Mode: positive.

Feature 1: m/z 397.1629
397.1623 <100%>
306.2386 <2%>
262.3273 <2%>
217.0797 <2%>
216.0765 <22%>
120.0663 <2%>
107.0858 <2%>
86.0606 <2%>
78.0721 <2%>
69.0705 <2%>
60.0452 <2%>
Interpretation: Likely C=CCc1cc(OC)c(OC(C)C(O)c2ccc(O)c(OC)c2)c(OC)c1 (C21H26O6, [M+Na]+). tR 1211 s.
Chance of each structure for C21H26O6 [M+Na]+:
- C=CCc1cc(OC)c(OC(C)C(O)c2ccc(O)c(OC)c2)c(OC)c1 76%
- other 24%
Assigned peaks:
- 69.0705 = C5H9+
- 107.0858 = C8H11+
- 216.0765 = C11H13NaO3+•
- 397.1623 = precursor

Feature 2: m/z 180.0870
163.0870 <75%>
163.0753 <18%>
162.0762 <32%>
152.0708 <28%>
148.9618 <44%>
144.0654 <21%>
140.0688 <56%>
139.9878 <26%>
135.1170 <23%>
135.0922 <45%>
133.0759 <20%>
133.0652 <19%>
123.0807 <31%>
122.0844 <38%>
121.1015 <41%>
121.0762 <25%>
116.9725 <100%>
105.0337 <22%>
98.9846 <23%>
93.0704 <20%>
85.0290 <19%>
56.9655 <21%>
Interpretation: Likely formula C6H13NO5 ([M+H]+, ion C6H14NO5+). Much of the strong signal is not assigned to this ion. tR 1207 s.

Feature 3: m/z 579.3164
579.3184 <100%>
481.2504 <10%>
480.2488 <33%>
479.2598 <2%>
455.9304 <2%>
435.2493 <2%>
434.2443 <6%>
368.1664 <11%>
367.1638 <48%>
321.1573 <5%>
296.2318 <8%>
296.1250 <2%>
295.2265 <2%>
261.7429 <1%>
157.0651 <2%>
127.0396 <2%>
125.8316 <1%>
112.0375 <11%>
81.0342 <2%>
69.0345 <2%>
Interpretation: Best ion formula, uncertain: C30H44N4NaO6+. tR 1207 s.
Chance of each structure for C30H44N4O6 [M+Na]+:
- Turnagainolide B, CCC(C)C1NC(=O)C(C)NC(=O)C(C(C)C)NC(=O)CC(C=Cc2ccccc2)OC(=O)C(C(C)C)NC1=O 30%
- other 70%
Assigned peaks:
- 112.0375 = C3H7NNaO2+
- 127.0396 = C6H7O3+
- 295.2265 = C16H32NaO3+
- 296.2318 = C14H31N3NaO2+
- 321.1573 = C15H21N4O4+
- 434.2443 = C24H33N3NaO3+
- 480.2488 = C25H35N3NaO5+
- 579.3184 = precursor

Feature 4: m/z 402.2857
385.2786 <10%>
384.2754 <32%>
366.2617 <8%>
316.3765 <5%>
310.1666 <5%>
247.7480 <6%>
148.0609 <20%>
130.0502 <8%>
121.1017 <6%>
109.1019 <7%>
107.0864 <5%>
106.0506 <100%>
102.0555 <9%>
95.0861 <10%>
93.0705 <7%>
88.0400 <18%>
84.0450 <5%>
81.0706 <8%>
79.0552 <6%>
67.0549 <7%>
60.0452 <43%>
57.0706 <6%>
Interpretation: Likely formula C21H39NO6 ([M+H]+, ion C21H40NO6+). tR 1210 s.
Assigned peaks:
- 57.0706 = C4H9+
- 60.0452 = C2H6NO+
- 67.0549 = C5H7+
- 79.0552 = C6H7+
- 81.0706 = C6H9+
- 84.0450 = C4H6NO+
- 88.0400 = C3H6NO2+
- 93.0705 = C7H9+
- 95.0861 = C7H11+
- 102.0555 = C4H8NO2+
- 106.0506 = C3H8NO3+
- 107.0864 = C8H11+
- 109.1019 = C8H13+
- 121.1017 = C9H13+
- 130.0502 = C5H8NO3+
- 148.0609 = C5H10NO4+
- 384.2754 = C21H38NO5+

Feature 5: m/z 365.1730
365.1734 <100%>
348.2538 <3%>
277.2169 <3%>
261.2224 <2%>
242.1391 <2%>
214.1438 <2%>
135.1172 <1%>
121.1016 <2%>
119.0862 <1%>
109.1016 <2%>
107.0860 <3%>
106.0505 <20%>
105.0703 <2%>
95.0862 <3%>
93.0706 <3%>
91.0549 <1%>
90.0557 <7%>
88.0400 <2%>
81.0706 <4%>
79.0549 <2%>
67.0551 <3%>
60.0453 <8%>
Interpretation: Composition C18H30KO5+; not identified further. This ion alone may not settle the call. tR 1204 s.

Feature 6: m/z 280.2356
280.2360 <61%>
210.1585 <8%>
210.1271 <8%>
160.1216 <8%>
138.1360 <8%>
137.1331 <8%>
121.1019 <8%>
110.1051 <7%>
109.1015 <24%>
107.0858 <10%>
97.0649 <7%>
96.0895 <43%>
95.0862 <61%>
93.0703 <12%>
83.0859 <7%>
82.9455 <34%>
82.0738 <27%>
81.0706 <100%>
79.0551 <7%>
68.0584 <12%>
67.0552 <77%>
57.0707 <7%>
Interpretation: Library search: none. No confident formula. Small ions: 83.0859 C6H11+. tR 1207 s.

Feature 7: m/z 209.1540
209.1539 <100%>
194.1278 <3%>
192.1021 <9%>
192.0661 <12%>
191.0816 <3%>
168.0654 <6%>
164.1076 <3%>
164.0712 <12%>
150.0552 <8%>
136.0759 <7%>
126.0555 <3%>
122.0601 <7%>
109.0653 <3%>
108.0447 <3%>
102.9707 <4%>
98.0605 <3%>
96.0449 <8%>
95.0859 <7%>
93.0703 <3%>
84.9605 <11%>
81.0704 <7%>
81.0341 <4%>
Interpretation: Best ion formula, uncertain: C13H21O2+. tR 1205 s.

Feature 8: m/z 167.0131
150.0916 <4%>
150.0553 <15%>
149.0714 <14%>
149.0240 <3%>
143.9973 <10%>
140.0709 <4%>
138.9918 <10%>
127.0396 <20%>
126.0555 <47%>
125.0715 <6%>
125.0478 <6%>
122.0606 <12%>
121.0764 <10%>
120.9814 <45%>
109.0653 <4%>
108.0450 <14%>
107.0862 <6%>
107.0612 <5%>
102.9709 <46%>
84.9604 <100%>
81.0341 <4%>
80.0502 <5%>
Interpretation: Reads as calcium adduct ion (CaC5H7N2O2+). tR 1210 s.

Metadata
Organism: Cyrtopodium glutiniferum
Instrument: Q Exactive Plus
Preparation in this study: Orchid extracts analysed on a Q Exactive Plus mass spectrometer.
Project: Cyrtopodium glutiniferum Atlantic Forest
